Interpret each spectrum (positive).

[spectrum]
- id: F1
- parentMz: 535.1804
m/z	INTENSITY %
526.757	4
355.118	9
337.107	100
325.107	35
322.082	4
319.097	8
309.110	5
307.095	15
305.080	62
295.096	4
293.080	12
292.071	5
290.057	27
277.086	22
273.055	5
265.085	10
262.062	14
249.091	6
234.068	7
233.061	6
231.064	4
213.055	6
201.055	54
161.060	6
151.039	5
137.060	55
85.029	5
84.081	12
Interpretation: By mass alone: 85.029 C4H5O2+, 84.081 C5H10N+. No confident formula. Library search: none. Retention 518 s.

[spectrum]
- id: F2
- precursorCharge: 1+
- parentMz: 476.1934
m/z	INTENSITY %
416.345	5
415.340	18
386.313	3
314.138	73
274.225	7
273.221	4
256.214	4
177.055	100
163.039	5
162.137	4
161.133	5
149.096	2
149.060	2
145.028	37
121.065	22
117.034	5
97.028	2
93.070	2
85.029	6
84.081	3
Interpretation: Ion C24H30NO9+, likely [M+H]+ of C24H29NO9; structure open. This scan alone may not settle the call. Retention 519 s.
Peak formulas, by exact mass: 314.138 C18H20NO4+ loss of C6H10O5 | 177.055 C10H9O3+ | 163.039 C9H7O3+ | 161.133 C12H17+ | 145.028 C9H5O2+ | 121.065 C8H9O+ | 117.034 C8H5O+ | 85.029 C4H5O2+
Ranked candidates for C24H29NO9 [M+H]+: COc1cc(C=CC(=O)NCCc2ccc(O)cc2)ccc1OC1OC(CO)C(O)C(O)C1O: 0.34 | N-feruloyl tyramine-4-O-glucoside, COc1cc(C=CC(=O)NCCc2ccc(OC3OC(CO)C(O)C(O)C3O)cc2)ccc1O: 0.21 | other: 0.45

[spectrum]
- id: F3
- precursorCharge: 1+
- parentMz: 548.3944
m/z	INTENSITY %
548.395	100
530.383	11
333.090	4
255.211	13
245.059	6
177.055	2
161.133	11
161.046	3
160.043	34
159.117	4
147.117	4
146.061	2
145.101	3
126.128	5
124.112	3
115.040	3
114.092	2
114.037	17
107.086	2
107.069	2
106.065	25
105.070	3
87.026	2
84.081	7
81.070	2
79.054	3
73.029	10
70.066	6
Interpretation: Ion C32H54NO6+, likely [M+H]+ of C32H53NO6; structure open. Likely class: Steroids and steroid derivatives. This scan alone may not settle the call. Retention 520 s.
Peak formulas, by exact mass: 548.395 C32H54NO6+ precursor | 530.383 C32H52NO5+ loss of H2O | 255.211 C19H27+ | 177.055 C10H9O3+ | 161.133 C12H17+ | 159.117 C12H15+ | 147.117 C11H15+ | 146.061 C9H8NO+ | 145.101 C11H13+ | 126.128 C8H16N+ | 124.112 C8H14N+ | 114.092 C6H12NO+ | 107.086 C8H11+ | 106.065 C7H8N+ | 105.070 C8H9+ | 84.081 C5H10N+ | 81.070 C6H9+ | 79.054 C6H7+ | 73.029 C3H5O2+ | 70.066 C4H8N+
Ranked candidates for C32H53NO6 [M+H]+: CC1CCC2(NC1)OC1CC3C4CCC5CC(OC6OCC(O)C(O)C6O)CCC5(C)C4CCC3(C)C1C2C (in silico): 0.14 | other: 0.86

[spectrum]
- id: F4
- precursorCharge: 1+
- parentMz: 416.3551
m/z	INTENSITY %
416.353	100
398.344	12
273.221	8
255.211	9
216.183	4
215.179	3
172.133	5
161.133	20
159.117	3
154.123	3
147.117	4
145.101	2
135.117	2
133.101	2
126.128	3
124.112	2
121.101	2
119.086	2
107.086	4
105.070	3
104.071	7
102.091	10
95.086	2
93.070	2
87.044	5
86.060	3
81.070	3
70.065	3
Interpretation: Likely Tomatidine, CC1CCC2(NC1)OC1CC3C4CCC5CC(O)CCC5(C)C4CCC3(C)C1C2C (C27H45NO2, [M+H]+). Likely class: Steroids and steroid derivatives. Retention 526 s.
Peak formulas, by exact mass: 416.353 C27H46NO2+ precursor | 398.344 C27H44NO+ loss of H2O | 273.221 C19H29O+ loss of C8H17NO | 255.211 C19H27+ loss of C8H19NO2 | 215.179 C16H23+ | 172.133 C9H18NO2+ | 161.133 C12H17+ | 159.117 C12H15+ | 154.123 C9H16NO+ | 147.117 C11H15+ | 145.101 C11H13+ | 135.117 C10H15+ | 133.101 C10H13+ | 126.128 C8H16N+ | 124.112 C8H14N+ | 121.101 C9H13+ | 119.086 C9H11+ | 107.086 C8H11+ | 105.070 C8H9+ | 104.071 C4H10NO2+ | 102.091 C5H12NO+ | 95.086 C7H11+ | 93.070 C7H9+ | 87.044 C4H7O2+ | 86.060 C4H8NO+ | 81.070 C6H9+ | 70.065 C4H8N+
Ranked candidates for C27H45NO2 [M+H]+: Tomatidine, CC1CCC2(NC1)OC1CC3C4CCC5CC(O)CCC5(C)C4CCC3(C)C1C2C: 0.86 | other: 0.14

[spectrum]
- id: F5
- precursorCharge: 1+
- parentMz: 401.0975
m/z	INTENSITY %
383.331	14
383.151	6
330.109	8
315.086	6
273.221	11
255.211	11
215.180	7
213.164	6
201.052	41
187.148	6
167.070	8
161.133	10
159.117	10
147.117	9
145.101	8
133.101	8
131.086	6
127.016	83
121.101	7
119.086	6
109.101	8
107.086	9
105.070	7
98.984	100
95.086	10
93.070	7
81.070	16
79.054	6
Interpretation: Tentative composition C10H27O12P2+. This scan alone may not settle the call. Retention 526 s.
Peak formulas, by exact mass: 201.052 C5H14O6P+ | 167.070 C9H11O3+ | 133.101 C10H13+ | 131.086 C10H11+ | 127.016 C2H8O4P+ | 121.101 C9H13+ | 119.086 C9H11+ | 109.101 C8H13+ | 107.086 C8H11+ | 105.070 C8H9+ | 98.984 H4O4P+ | 95.086 C7H11+ | 93.070 C7H9+ | 81.070 C6H9+ | 79.054 C6H7+
Ranked candidates for C5H13O6P [2M+H]+: 2,3-dihydroxypropyl ethyl hydrogen phosphate, CCOP(=O)(O)OCC(O)CO: 0.26 | 1,3-dihydroxypropan-2-yl ethyl hydrogen phosphate, CCOP(=O)(O)OC(CO)CO: 0.14 | other: 0.60

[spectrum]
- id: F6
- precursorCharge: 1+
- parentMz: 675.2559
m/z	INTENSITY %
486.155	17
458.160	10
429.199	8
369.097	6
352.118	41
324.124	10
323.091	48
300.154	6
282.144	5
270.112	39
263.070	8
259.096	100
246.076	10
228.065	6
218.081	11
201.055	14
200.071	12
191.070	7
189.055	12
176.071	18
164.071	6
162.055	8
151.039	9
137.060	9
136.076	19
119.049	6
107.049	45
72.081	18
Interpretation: Tentative composition C36H39N2O11+. Another ion of the same compound would help confirm this. Retention 527 s.
Peak formulas, by exact mass: 486.155 C28H24NO7+ loss of C8H15NO4 | 458.160 C27H24NO6+ | 369.097 C20H17O7+ | 352.118 C20H18NO5+ | 324.124 C19H18NO4+ | 323.091 C19H15O5+ | 270.112 C16H16NO3+ | 263.070 C17H11O3+ | 259.096 C15H15O4+ | 246.076 C13H12NO4+ | 228.065 C13H10NO3+ | 218.081 C12H12NO3+ | 201.055 C12H9O3+ | 200.071 C12H10NO2+ | 191.070 C11H11O3+ | 189.055 C11H9O3+ | 176.071 C10H10NO2+ | 164.071 C9H10NO2+ | 162.055 C9H8NO2+ | 151.039 C8H7O3+ | 137.060 C8H9O2+ | 136.076 C8H10NO+ | 119.049 C8H7O+ | 107.049 C7H7O+ | 72.081 C4H10N+

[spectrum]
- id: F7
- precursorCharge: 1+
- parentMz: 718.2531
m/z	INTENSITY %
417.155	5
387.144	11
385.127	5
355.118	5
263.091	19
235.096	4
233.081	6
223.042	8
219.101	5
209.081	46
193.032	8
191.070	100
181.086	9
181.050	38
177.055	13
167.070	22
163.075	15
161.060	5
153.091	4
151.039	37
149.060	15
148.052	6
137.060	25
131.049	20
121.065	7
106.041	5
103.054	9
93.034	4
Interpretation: By mass alone: 103.054 C8H7+. Formula candidates: C31H44NO18+ (97% of fragment height). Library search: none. Retention 527 s.

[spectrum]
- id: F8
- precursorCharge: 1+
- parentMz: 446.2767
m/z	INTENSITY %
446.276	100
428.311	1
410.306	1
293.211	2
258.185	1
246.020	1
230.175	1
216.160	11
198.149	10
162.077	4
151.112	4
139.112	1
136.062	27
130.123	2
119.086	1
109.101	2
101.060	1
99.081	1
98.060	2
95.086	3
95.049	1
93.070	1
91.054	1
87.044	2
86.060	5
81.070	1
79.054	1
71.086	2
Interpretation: By mass alone: 151.112 C10H15O+, 139.112 C9H15O+, 130.123 C7H16NO+, 109.101 C8H13+, 98.060 C5H8NO+, 95.086 C7H11+, 93.070 C7H9+, 87.044 C4H7O2+, 86.060 C4H8NO+, 81.070 C6H9+, 71.086 C5H11+. No confident formula. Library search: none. Retention 528 s.

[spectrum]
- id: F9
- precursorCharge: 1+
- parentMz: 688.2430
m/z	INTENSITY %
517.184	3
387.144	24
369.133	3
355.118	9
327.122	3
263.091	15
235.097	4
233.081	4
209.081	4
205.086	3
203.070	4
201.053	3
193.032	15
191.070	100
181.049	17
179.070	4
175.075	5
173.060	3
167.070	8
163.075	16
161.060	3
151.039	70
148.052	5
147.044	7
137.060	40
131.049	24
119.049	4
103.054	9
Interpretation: Tentative composition C34H42NO12S+. Retention 528 s.
Peak formulas, by exact mass: 387.144 C21H23O7+ | 355.118 C20H19O6+ | 263.091 C14H15O5+ | 209.081 C11H13O4+ | 193.032 C10H9O2S+ | 191.070 C11H11O3+ | 181.049 C9H9O4+ | 175.075 C11H11O2+ | 167.070 C9H11O3+ | 163.075 C10H11O2+ | 151.039 C8H7O3+ | 147.044 C9H7O2+ | 137.060 C8H9O2+ | 131.049 C9H7O+ | 119.049 C8H7O+ | 103.054 C8H7+

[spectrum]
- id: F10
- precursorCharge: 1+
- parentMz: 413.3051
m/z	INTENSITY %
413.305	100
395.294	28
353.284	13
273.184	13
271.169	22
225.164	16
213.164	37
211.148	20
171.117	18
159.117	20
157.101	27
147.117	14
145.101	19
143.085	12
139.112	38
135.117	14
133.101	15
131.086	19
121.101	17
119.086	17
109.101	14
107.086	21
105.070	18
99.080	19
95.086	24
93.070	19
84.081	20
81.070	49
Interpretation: Precursor loses H2O to 395.294, C2H4O2 to 353.284. By mass alone: 171.117 C13H15+, 159.117 C12H15+, 157.101 C12H13+, 147.117 C11H15+, 145.101 C11H13+, 143.085 C11H11+, 139.112 C9H15O+, 135.117 C10H15+, 133.101 C10H13+, 131.086 C10H11+, 121.101 C9H13+, 119.086 C9H11+, 109.101 C8H13+, 107.086 C8H11+, 105.070 C8H9+, 99.080 C6H11O+, 95.086 C7H11+, 93.070 C7H9+, 84.081 C5H10N+, 81.070 C6H9+. Commonly read as 84.081 (lysine or pipecolate immonium), though other structures fit. No confident formula. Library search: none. Retention 529 s.

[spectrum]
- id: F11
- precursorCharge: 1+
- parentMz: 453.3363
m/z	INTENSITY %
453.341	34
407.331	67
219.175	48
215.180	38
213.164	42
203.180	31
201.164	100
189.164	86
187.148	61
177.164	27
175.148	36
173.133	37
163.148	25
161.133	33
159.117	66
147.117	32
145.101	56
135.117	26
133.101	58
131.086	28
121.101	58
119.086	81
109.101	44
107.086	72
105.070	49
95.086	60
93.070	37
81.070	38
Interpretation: The ion is C30H45O3+. Likely class: Prenol lipids. This scan alone may not settle the call. Retention 529 s.
Peak formulas, by exact mass: 453.341 C30H45O3+ precursor | 407.331 C29H43O+ loss of CH2O2 | 219.175 C15H23O+ | 215.180 C16H23+ | 213.164 C16H21+ | 203.180 C15H23+ | 201.164 C15H21+ | 189.164 C14H21+ | 187.148 C14H19+ | 177.164 C13H21+ | 175.148 C13H19+ | 173.133 C13H17+ | 163.148 C12H19+ | 161.133 C12H17+ | 159.117 C12H15+ | 147.117 C11H15+ | 145.101 C11H13+ | 135.117 C10H15+ | 133.101 C10H13+ | 131.086 C10H11+ | 121.101 C9H13+ | 119.086 C9H11+ | 109.101 C8H13+ | 107.086 C8H11+ | 105.070 C8H9+ | 95.086 C7H11+ | 93.070 C7H9+ | 81.070 C6H9+

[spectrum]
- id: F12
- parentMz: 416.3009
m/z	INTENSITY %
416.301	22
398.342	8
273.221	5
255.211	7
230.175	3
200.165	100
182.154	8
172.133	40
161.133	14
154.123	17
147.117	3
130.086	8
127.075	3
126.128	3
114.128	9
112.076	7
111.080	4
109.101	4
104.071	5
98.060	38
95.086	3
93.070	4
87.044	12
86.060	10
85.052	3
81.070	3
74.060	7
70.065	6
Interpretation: Ion C22H42NO6+, likely [M+H]+ of C22H41NO6; structure open. This scan alone may not settle the call. Retention 530 s.
Peak formulas, by exact mass: 416.301 C22H42NO6+ precursor | 273.221 C19H29O+ loss of C3H13NO5 | 255.211 C19H27+ loss of C3H15NO6 | 200.165 C11H22NO2+ | 182.154 C11H20NO+ | 172.133 C9H18NO2+ | 161.133 C12H17+ | 154.123 C9H16NO+ | 130.086 C6H12NO2+ | 114.128 C7H16N+ | 112.076 C6H10NO+ | 104.071 C4H10NO2+ | 98.060 C5H8NO+ | 93.070 C7H9+ | 87.044 C4H7O2+ | 86.060 C4H8NO+ | 74.060 C3H8NO+ | 70.065 C4H8N+

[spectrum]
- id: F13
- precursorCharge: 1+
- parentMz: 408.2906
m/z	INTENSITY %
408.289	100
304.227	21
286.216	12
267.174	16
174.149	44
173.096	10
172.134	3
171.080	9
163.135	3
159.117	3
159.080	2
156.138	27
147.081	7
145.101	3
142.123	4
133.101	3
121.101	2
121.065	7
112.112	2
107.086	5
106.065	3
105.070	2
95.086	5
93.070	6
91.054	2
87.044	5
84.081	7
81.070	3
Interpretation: Ion C27H38NO2+, likely [M+H]+ of C27H37NO2; structure open. This scan alone may not settle the call. Retention 531 s.
Peak formulas, by exact mass: 408.289 C27H38NO2+ precursor | 304.227 C19H30NO2+ loss of C8H8 | 286.216 C19H28NO+ loss of C8H10O | 267.174 C19H23O+ loss of C8H15NO | 174.149 C9H20NO2+ | 173.096 C12H13O+ | 172.134 C9H18NO2+ | 171.080 C12H11O+ | 159.117 C12H15+ | 159.080 C11H11O+ | 156.138 C9H18NO+ | 147.081 C10H11O+ | 145.101 C11H13+ | 142.123 C8H16NO+ | 133.101 C10H13+ | 121.101 C9H13+ | 121.065 C8H9O+ | 112.112 C7H14N+ | 107.086 C8H11+ | 106.065 C7H8N+ | 105.070 C8H9+ | 95.086 C7H11+ | 93.070 C7H9+ | 91.054 C7H7+ | 87.044 C4H7O2+ | 84.081 C5H10N+ | 81.070 C6H9+

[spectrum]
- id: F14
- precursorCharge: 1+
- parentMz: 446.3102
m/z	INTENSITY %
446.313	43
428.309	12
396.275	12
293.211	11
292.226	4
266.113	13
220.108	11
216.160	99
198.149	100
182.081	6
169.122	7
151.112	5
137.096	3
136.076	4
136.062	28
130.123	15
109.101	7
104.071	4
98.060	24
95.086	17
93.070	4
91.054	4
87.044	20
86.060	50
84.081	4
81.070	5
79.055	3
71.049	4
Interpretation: Tentative composition C23H44NO7+. Retention 534 s.
Peak formulas, by exact mass: 446.313 C23H44NO7+ precursor | 396.275 C22H38NO5+ loss of CH6O2 | 216.160 C11H22NO3+ | 198.149 C11H20NO2+ | 182.081 C9H12NO3+ | 169.122 C10H17O2+ | 151.112 C10H15O+ | 130.123 C7H16NO+ | 109.101 C8H13+ | 104.071 C4H10NO2+ | 98.060 C5H8NO+ | 95.086 C7H11+ | 93.070 C7H9+ | 91.054 C7H7+ | 87.044 C4H7O2+ | 86.060 C4H8NO+ | 84.081 C5H10N+ | 81.070 C6H9+

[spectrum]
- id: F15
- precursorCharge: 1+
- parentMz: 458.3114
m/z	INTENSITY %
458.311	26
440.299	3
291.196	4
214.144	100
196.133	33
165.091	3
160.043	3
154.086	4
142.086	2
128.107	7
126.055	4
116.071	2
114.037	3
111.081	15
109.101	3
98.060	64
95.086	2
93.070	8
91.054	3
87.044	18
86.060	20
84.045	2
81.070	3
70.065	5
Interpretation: Tentative composition C24H44NO7+. This scan alone may not settle the call. Retention 535 s.
Peak formulas, by exact mass: 458.311 C24H44NO7+ precursor | 214.144 C11H20NO3+ | 196.133 C11H18NO2+ | 128.107 C7H14NO+ | 126.055 C6H8NO2+ | 111.081 C7H11O+ | 98.060 C5H8NO+ | 93.070 C7H9+ | 87.044 C4H7O2+ | 86.060 C4H8NO+ | 70.065 C4H8N+

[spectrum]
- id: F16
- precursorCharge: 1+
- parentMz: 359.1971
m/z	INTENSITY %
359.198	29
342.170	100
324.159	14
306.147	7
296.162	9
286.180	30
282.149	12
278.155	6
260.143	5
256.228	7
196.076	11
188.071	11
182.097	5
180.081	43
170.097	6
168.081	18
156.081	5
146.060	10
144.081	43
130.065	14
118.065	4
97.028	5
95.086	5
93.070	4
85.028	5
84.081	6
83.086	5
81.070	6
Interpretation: Tentative composition C20H27N2O4+. Retention 536 s.
Peak formulas, by exact mass: 359.198 C20H27N2O4+ precursor | 342.170 C20H24NO4+ loss of NH3 | 324.159 C20H22NO3+ loss of H2O + NH3 | 306.147 C20H20NO2+ loss of 2 H2O + NH3 | 286.180 C18H24NO2+ loss of C2H3NO2 | 282.149 C18H20NO2+ loss of C2H7NO2 | 278.155 C19H20NO+ loss of CH7NO3 | 260.143 C19H18N+ loss of CH9NO4 | 196.076 C13H10NO+ loss of C7H17NO3 | 188.071 C11H10NO2+ loss of C9H17NO2 | 182.097 C13H12N+ loss of C7H15NO4 | 180.081 C13H10N+ loss of C7H17NO4 | 170.097 C12H12N+ loss of C8H15NO4 | 168.081 C12H10N+ loss of C8H17NO4 | 156.081 C11H10N+ | 146.060 C9H8NO+ | 144.081 C10H10N+ | 130.065 C9H8N+ | 118.065 C8H8N+ | 97.028 C5H5O2+ | 95.086 C7H11+ | 93.070 C7H9+ | 85.028 C4H5O2+ | 84.081 C5H10N+ | 83.086 C6H11+ | 81.070 C6H9+

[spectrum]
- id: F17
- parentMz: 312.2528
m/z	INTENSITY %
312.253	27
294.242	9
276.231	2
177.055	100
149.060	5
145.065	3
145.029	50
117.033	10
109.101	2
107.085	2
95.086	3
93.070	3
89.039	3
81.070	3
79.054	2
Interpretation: The ion is C18H34NO3+. This scan alone may not settle the call. Some main peaks are unassigned, so the spectrum may be mixed. Retention 537 s.

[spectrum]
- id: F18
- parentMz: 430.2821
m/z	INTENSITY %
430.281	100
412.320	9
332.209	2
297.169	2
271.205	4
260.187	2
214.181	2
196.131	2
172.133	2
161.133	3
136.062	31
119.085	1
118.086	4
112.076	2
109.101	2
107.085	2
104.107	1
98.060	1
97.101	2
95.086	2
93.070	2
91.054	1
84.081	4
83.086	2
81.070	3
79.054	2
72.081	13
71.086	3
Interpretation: Tentative composition C22H40NO7+. This scan alone may not settle the call. Retention 538 s.

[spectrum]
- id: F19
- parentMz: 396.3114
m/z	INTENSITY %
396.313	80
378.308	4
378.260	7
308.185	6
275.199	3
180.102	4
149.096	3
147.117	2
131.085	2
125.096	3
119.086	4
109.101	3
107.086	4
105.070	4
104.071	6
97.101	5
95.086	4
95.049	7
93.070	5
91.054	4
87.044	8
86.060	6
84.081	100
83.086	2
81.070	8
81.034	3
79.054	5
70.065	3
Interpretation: Formula candidates: C23H42NO4+ (86% of fragment height). Assuming C23H42NO4+: assigned ions: 107.086 C8H11+, 105.070 C8H9+, 104.071 C4H10NO2+, 97.101 C7H13+, 95.086 C7H11+, 95.049 C6H7O+, 93.070 C7H9+, 87.044 C4H7O2+, 86.060 C4H8NO+, 84.081 C5H10N+, 81.070 C6H9+, 79.054 C6H7+. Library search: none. Retention 539 s.

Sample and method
Source: Solanum lycopersicum
Instrument: Q Exactive
Sample metadata: material: Roots; method: Scherzo column, positive ESI, Q Exactive; extract: methanol-water (1:1)
Title: Tomato Endophyte Positive Mode
Tags: Tomato, Endophyte
Repository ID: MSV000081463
